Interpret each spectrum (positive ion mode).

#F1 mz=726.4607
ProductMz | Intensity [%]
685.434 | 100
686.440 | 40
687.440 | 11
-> Candidate ion formulas, none certain: C35H68NO14+, score 0.09. RT 14.3 min.

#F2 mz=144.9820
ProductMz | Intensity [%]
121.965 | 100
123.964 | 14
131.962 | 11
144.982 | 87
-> Reads as inorganic or metal-containing ion. Estimated probability 0.80. RT 14.5 min.

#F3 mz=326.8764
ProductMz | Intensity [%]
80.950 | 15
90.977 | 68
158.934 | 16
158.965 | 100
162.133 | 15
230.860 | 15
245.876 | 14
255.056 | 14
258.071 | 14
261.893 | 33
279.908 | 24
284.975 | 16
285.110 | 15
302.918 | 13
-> Reads as inorganic or metal-containing ion. This scan alone may not settle the call. Estimated probability 0.76. RT 14.1 min.

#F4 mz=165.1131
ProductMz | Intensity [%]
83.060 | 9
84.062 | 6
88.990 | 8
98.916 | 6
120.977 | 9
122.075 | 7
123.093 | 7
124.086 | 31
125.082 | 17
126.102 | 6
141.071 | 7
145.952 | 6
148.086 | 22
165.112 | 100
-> Best ion formula, uncertain: C8H13N4+. Estimated probability 0.79. RT 14.5 min.
Assigned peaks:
165.112 = precursor
148.086 = C8H10N3+ (loss of NH3)
126.102 = C6H12N3+ (loss of C2HN)
125.082 = C5H9N4+ (loss of C3H4)
124.086 = C6H10N3+ (loss of C2H3N)
83.060 = C4H7N2+ (loss of C4H6N2)

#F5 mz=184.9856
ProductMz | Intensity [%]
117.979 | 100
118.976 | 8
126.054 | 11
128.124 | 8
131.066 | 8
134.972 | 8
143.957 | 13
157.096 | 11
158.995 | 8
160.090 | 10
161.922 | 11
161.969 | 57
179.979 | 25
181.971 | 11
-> Reads as inorganic or metal-containing ion. Estimated probability 0.80. RT 14.3 min.

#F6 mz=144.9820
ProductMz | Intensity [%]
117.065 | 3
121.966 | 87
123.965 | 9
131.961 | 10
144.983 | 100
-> Reads as inorganic or metal-containing ion. Estimated probability 0.80. RT 13.9 min.

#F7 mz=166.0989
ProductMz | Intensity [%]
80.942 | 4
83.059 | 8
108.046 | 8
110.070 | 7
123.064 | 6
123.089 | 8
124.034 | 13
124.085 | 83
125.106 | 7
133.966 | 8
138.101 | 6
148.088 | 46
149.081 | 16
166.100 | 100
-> Losses from the precursor: H2O to 148.088. Candidate ion formulas, none certain: C8H12N3O+, score 0.53. If right, neutral C8H11N3O, [M+H]+. If C8H12N3O+: main product ions: 148.088 C8H10N3+, 138.101 C7H12N3+, 124.085 C6H10N3+, 110.070 C5H8N3+, 108.046 C6H6NO+, 83.059 C4H7N2+. RT 13.9 min.

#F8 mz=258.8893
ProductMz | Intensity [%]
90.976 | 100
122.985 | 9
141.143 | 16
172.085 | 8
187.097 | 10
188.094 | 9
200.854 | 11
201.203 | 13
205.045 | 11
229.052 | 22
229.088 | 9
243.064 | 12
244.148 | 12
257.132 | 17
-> Reads as salt cluster ion (CH5O4Cl2Na3K+). This scan alone may not settle the call. Estimated probability 0.94. RT 14.1 min.

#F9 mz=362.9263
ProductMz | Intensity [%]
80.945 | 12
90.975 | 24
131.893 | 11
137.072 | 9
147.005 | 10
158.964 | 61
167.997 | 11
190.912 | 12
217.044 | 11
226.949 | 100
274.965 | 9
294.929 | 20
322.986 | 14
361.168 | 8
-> Reads as inorganic or metal-containing ion. This scan alone may not settle the call. Estimated probability 0.76. RT 14.4 min.

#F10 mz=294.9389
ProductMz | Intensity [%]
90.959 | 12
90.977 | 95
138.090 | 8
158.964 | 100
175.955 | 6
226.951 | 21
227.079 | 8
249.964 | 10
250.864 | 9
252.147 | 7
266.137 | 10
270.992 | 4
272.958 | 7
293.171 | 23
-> Reads as salt cluster ion (C4O4F6Na3+). Estimated probability 0.97. RT 14.1 min.

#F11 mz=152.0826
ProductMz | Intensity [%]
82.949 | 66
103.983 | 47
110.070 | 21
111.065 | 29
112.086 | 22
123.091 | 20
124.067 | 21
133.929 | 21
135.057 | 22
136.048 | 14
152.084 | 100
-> Best ion formula, uncertain: C7H10N3O+. This scan alone may not settle the call. RT 14.0 min.

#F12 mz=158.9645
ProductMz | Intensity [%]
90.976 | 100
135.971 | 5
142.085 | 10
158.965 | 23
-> Reads as salt cluster ion (C2H2O4Na3+). This scan alone may not settle the call. Estimated probability 0.95. RT 14.0 min.

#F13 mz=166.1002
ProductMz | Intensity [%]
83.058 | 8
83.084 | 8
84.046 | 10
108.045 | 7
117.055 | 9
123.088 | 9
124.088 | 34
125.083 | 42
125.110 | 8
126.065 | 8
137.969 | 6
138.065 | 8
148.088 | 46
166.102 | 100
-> Losses from the precursor: H2O to 148.088, C2H2O to 124.088. RT 14.5 min.

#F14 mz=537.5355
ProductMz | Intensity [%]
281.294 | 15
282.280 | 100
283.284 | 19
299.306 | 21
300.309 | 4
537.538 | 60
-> Tentatively N-[2-(hexadecanoylamino)ethyl]hexadecanamide, CCCCCCCCCCCCCCCC(=O)NCCNC(=O)CCCCCCCCCCCCCCC or a related isomer (C34H68N2O2, [M+H]+). Likely class: Fatty Acyls. Estimated probability 0.68. RT 14.3 min.
Structure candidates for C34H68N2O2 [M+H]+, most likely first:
N-[2-(hexadecanoylamino)ethyl]hexadecanamide, CCCCCCCCCCCCCCCC(=O)NCCNC(=O)CCCCCCCCCCCCCCC 68%
not listed 32%
Assigned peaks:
537.538 = precursor
299.306 = C18H39N2O+
282.280 = C18H36NO+
281.294 = C18H37N2+

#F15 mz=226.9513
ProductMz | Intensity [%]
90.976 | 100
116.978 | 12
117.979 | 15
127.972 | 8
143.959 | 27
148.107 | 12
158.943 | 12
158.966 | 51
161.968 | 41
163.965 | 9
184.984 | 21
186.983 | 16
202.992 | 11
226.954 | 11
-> Reads as inorganic or metal-containing ion. This scan alone may not settle the call. Estimated probability 0.78. RT 14.3 min.

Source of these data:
Source: Citrus sinensis
MS platform: maXis 4G
Preparation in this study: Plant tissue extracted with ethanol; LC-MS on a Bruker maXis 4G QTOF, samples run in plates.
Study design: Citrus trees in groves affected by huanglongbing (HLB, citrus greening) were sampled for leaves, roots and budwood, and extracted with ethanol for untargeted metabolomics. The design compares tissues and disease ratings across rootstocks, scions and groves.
Hlb disease rating: 2
Genotype: rootstock: Sour Orange
Strain: Parson Brown
Material: Leaf
Health: Survivor
Project: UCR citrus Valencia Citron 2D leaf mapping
